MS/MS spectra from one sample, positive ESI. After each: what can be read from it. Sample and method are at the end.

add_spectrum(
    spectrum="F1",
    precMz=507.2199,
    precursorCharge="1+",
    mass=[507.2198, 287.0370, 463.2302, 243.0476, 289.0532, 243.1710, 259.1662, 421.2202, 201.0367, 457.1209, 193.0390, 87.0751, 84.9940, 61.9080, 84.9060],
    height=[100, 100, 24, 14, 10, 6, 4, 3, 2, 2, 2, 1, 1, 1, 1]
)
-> Ion C24H36NaO10+, likely [M+Na]+ of C24H36O10; structure open. It comes off at 6.7 min.
Peak assignments: 243.0476 C8H12NaO7+; 243.1710 C15H24NaO+; 259.1662 C15H24NaO2+; 287.0370 C9H12NaO9+; 289.0532 C9H14NaO9+; 463.2302 C23H36NaO8+ (CO2 lost); 507.2198 precursor

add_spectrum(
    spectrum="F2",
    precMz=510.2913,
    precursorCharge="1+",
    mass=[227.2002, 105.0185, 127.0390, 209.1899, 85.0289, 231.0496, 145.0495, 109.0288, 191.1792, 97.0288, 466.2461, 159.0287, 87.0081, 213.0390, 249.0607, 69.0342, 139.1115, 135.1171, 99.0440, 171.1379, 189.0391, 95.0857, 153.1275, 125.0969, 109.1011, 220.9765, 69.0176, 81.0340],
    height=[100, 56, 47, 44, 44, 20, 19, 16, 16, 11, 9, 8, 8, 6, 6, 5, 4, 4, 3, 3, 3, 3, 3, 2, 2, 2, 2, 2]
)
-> Tentative composition C23H44NO11+. Another ion of the same compound would help confirm this. It comes off at 6.4 min.
Peak assignments: 69.0342 C4H5O+; 85.0289 C4H5O2+; 87.0081 C3H3O3+; 97.0288 C5H5O2+; 105.0185 C3H5O4+; 109.0288 C6H5O2+; 127.0390 C6H7O3+; 135.1171 C10H15+; 139.1115 C9H15O+; 145.0495 C6H9O4+; 159.0287 C6H7O5+; 191.1792 C14H23+; 209.1899 C14H25O+; 213.0390 C9H9O6+; 227.2002 C14H27O2+; 231.0496 C9H11O7+; 249.0607 C9H13O8+

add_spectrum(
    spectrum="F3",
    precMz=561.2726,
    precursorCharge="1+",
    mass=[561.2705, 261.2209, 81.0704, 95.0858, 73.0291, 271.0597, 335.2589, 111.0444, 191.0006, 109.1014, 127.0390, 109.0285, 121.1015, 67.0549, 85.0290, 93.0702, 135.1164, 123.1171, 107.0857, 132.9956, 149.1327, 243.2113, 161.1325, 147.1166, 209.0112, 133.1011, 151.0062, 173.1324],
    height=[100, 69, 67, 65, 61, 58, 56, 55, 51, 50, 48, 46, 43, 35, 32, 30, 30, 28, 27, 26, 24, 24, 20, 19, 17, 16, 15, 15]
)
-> Tentative composition C27H45O10S+. It comes off at 6.7 min.
Peak assignments: 67.0549 C5H7+; 73.0291 C3H5O2+; 81.0704 C6H9+; 85.0290 C4H5O2+; 93.0702 C7H9+; 95.0858 C7H11+; 107.0857 C8H11+; 109.0285 C6H5O2+; 109.1014 C8H13+; 111.0444 C6H7O2+; 121.1015 C9H13+; 123.1171 C9H15+; 127.0390 C6H7O3+; 132.9956 C4H5O3S+; 133.1011 C10H13+; 135.1164 C10H15+; 147.1166 C11H15+; 149.1327 C11H17+; 151.0062 C4H7O4S+; 161.1325 C12H17+; 173.1324 C13H17+; 191.0006 C6H7O5S+; 209.0112 C6H9O6S+; 243.2113 C18H27+; 261.2209 C18H29O+; 271.0597 C15H11O5+; 335.2589 C21H35O3+; 561.2705 precursor

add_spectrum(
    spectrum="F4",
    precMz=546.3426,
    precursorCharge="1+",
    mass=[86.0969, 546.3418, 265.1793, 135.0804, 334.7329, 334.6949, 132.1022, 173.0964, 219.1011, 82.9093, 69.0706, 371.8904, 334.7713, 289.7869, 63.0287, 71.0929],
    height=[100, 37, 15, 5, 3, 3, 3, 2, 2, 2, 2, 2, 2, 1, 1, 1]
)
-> Tentative composition C31H48NO7+. It comes off at 6.7 min.
Peak assignments: 86.0969 C5H12N+; 135.0804 C9H11O+; 265.1793 C16H25O3+; 546.3418 precursor

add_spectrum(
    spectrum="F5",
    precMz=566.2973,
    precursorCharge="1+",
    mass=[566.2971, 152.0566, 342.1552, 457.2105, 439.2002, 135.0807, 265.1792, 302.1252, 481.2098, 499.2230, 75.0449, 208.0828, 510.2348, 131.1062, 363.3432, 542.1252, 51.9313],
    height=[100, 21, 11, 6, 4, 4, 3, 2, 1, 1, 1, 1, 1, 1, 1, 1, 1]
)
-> Low-mass fragments fit 135.0807 C9H11O+, 75.0449 C3H7O2+. It comes off at 6.8 min.

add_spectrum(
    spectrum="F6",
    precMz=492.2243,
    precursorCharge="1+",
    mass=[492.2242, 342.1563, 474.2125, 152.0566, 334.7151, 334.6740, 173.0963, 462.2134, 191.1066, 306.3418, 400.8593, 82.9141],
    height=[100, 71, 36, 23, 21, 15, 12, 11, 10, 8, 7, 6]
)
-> Precursor loses H2O to 474.2125, CH2O to 462.2134. Formula candidates: C26H38NO4S2+ 0.09. It comes off at 6.4 min.

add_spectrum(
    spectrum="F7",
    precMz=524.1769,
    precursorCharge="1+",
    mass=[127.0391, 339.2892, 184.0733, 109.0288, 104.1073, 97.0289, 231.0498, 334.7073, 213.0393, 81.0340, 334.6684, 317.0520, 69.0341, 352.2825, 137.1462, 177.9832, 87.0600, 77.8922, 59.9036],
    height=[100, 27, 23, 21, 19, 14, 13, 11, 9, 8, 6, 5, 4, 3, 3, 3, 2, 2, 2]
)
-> Tentative composition C24H30NO12+. It comes off at 6.6 min.
Peak assignments: 69.0341 C4H5O+; 81.0340 C5H5O+; 97.0289 C5H5O2+; 109.0288 C6H5O2+; 127.0391 C6H7O3+; 184.0733 C9H12O4+•; 213.0393 C9H9O6+; 231.0498 C9H11O7+; 317.0520 C12H13O10+

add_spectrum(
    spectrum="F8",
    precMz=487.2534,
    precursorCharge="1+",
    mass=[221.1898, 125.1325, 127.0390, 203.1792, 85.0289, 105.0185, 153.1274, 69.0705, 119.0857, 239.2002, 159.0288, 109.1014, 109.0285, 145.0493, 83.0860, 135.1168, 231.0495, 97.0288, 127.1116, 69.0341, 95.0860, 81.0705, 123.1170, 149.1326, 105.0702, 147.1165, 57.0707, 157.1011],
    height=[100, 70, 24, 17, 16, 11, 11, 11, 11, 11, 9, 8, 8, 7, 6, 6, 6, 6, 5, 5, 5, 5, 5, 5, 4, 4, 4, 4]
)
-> Tentative composition C24H39O10+. It comes off at 6.8 min.
Peak assignments: 57.0707 C4H9+; 69.0341 C4H5O+; 69.0705 C5H9+; 81.0705 C6H9+; 83.0860 C6H11+; 85.0289 C4H5O2+; 95.0860 C7H11+; 97.0288 C5H5O2+; 105.0185 C3H5O4+; 105.0702 C8H9+; 109.0285 C6H5O2+; 109.1014 C8H13+; 119.0857 C9H11+; 123.1170 C9H15+; 125.1325 C9H17+; 127.0390 C6H7O3+; 127.1116 C8H15O+; 135.1168 C10H15+; 145.0493 C6H9O4+; 147.1165 C11H15+; 149.1326 C11H17+; 153.1274 C10H17O+; 159.0288 C6H7O5+; 203.1792 C15H23+; 221.1898 C15H25O+; 231.0495 C9H11O7+; 239.2002 C15H27O2+

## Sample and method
Species: Matricaria chamomilla var. recutita
MS platform: Orbitrap Fusion
Sample metadata: setting: botanical garden, adult live plants; material: flower
Study: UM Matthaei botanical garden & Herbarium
